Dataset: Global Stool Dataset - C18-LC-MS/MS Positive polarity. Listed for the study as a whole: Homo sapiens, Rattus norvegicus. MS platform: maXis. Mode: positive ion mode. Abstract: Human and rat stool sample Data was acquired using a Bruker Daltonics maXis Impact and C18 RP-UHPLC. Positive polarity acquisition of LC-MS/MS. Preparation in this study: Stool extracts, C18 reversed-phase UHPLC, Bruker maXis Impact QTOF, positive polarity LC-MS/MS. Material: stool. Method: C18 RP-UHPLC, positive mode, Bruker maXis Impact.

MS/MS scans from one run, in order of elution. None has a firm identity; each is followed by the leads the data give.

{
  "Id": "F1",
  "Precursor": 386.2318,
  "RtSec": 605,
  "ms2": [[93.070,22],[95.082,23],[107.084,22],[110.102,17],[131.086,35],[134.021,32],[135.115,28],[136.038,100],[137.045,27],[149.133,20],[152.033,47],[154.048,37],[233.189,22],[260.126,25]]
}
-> Best ion formula, uncertain: C23H32NO4+. The call may need more than this one scan. Much of the strong signal is not assigned to this ion.

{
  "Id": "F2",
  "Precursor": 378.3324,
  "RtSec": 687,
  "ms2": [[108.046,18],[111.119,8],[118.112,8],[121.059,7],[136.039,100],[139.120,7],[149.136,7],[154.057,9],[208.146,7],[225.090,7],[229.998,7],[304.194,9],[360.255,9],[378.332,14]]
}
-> No confident formula. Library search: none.

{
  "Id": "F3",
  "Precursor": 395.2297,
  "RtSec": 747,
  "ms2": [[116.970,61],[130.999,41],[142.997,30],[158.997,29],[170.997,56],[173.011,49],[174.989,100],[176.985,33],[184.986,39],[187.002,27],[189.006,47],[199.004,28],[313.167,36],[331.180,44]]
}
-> Small ions: 142.997 C5H3O5+. No confident formula. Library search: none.

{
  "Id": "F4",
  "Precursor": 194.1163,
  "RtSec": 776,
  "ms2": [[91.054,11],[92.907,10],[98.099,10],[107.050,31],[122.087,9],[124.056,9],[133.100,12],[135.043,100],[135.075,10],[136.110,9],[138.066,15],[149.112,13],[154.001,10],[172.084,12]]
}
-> Neutral losses: C3H9N to 135.043. Small ions: 133.100 C10H13+, 91.054 C7H7+. No confident formula. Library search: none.

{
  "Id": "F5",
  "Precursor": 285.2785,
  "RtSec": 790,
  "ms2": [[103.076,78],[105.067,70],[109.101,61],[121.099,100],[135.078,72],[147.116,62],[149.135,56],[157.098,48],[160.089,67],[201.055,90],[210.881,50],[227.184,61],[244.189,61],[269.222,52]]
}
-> Best ion formula, uncertain: C18H37O2+. Much of the strong signal is not assigned to this ion.

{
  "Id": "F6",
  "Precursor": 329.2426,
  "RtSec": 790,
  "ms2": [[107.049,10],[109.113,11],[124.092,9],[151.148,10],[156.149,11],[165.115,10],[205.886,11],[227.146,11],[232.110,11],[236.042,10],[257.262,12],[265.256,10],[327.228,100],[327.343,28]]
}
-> Small ions: 151.148 C11H19+. No confident formula. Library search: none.
